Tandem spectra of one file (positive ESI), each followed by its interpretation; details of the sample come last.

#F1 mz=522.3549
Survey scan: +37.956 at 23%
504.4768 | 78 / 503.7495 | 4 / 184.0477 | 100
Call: Tentative composition C26H53NO7P+. A better scan would help confirm this. Elutes at 5382 s. CE 35.

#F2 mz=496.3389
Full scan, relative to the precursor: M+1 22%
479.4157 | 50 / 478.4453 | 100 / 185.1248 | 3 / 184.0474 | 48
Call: Tentative composition C24H51NO7P+. A better scan would help confirm this. Some main peaks are unassigned, so the spectrum may be mixed. Elutes at 5382 s. CE 35.

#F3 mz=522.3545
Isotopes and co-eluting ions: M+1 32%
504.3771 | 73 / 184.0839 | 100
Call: Tentative composition C26H53NO7P+. A better scan would help confirm this. Some main peaks are unassigned, so the spectrum may be mixed. Elutes at 5383 s. CE 35.

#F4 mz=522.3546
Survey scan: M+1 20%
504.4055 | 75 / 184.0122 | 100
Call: Tentative composition C26H53NO7P+. A better scan would help confirm this. Elutes at 5384 s. CE 35.

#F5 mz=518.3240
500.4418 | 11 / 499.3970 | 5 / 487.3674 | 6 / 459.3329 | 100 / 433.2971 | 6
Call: Tentative composition C26H49NO7P+. The spectrum may be mixed. Elutes at 5385 s. CE 35.

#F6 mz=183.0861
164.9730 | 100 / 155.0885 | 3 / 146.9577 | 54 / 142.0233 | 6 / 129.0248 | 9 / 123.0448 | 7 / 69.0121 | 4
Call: Tentative composition C6H15O6+. Some main peaks are unassigned, so the spectrum may be mixed. Elutes at 5385 s. CE 35.

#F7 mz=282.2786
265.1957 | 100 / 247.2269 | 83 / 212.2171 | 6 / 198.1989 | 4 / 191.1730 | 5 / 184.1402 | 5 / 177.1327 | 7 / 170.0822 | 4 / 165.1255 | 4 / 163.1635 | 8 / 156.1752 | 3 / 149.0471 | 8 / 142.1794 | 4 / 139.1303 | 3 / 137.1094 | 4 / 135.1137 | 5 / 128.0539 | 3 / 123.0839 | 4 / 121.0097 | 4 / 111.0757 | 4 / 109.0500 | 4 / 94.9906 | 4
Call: Tentative composition C18H36NO+. A better scan would help confirm this. Some main peaks are unassigned, so the spectrum may be mixed. Elutes at 5389 s. CE 35.

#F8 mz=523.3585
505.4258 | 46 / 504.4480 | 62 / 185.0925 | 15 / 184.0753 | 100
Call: Tentative composition C26H53NO7P+. The selected precursor is its M+1 isotope peak. Elutes at 5389 s. CE 35.

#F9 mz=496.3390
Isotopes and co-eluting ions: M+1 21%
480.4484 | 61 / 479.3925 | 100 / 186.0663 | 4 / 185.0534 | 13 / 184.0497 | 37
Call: Tentative composition C24H51NO7P+. A better scan would help confirm this. Some main peaks are unassigned, so the spectrum may be mixed. Elutes at 5391 s. CE 35.

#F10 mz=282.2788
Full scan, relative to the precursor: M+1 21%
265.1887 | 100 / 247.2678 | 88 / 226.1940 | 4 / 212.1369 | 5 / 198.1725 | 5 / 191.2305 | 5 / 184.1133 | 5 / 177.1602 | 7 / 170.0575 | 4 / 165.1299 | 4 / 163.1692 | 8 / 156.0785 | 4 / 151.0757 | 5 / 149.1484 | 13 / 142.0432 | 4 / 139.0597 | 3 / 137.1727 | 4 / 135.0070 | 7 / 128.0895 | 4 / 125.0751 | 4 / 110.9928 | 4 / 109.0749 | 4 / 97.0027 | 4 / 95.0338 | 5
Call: Tentative composition C18H36NO+. Some main peaks are unassigned, so the spectrum may be mixed. Elutes at 5391 s. CE 35.

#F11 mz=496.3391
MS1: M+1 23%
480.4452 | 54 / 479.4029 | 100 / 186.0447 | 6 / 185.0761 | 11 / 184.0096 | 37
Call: Tentative composition C24H51NO7P+. A better scan would help confirm this. Some main peaks are unassigned, so the spectrum may be mixed. Elutes at 5392 s. CE 35.

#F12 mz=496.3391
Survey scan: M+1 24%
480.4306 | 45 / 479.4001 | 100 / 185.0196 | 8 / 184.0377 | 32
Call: Tentative composition C24H51NO7P+. A better scan would help confirm this. Some main peaks are unassigned, so the spectrum may be mixed. Elutes at 5395 s. CE 35.

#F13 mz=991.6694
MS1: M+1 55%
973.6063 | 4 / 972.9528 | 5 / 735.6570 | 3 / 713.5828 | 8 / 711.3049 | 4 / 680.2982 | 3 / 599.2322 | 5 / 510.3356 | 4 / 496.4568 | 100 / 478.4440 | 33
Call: Tentative composition C48H101N2O14P2+. Another ion of the same compound would help confirm this. Elutes at 5397 s. CE 35.

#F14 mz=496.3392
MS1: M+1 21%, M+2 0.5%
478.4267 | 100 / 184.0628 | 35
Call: Tentative composition C24H51NO7P+. A better scan would help confirm this. Some main peaks are unassigned, so the spectrum may be mixed. Elutes at 5401 s. CE 35.

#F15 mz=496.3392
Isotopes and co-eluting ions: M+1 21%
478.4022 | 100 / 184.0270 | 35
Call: Tentative composition C24H51NO7P+. A better scan would help confirm this. Some main peaks are unassigned, so the spectrum may be mixed. Elutes at 5403 s. CE 35.

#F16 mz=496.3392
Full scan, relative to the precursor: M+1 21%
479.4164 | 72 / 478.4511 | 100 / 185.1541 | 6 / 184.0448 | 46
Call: Tentative composition C24H51NO7P+. A better scan would help confirm this. Some main peaks are unassigned, so the spectrum may be mixed. Elutes at 5403 s. CE 35.

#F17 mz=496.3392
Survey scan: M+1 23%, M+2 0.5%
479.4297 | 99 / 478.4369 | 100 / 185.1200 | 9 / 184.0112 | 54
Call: Tentative composition C24H51NO7P+. A better scan would help confirm this. Some main peaks are unassigned, so the spectrum may be mixed. Elutes at 5405 s. CE 35.

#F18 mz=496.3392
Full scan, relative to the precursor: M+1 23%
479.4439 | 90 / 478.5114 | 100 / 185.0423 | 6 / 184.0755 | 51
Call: Tentative composition C24H51NO7P+. Some main peaks are unassigned, so the spectrum may be mixed. Elutes at 5407 s. CE 35.

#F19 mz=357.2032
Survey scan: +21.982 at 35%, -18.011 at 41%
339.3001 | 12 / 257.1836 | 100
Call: No confident match or formula. Elutes at 5408 s. CE 35.

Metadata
Listed for the study as a whole: Petroselinum crispum, blank sample
Instrument: LTQ-FT (Thermo Fisher Scientific)
This injection: organism: Petroselinum crispum; tissue: shoot; cultivar: Paramount; treatment: cultivation shelf grown
Data set: LC-MS analysis of parsley
